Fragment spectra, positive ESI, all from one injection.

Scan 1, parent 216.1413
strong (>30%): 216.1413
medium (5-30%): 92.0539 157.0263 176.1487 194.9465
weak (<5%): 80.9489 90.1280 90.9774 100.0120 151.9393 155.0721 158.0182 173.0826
Best ion formula, uncertain: C11H22NOS+. A better scan would help confirm this. Retention 3.8 min.

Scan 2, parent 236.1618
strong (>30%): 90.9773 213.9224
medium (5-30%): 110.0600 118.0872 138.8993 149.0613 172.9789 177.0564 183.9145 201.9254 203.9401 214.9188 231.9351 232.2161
Likely inorganic or metal-containing ion. Retention 3.8 min.

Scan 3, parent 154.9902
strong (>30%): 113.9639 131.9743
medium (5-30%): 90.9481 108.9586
Likely inorganic or metal-containing ion. Retention 3.8 min.

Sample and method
Listed for the study as a whole: Homo sapiens, environmental samples
Mass spectrometer: Orbitrap (Q-Exactive)
Preparation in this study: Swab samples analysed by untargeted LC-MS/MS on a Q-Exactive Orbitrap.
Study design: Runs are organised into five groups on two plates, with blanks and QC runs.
Material: swab
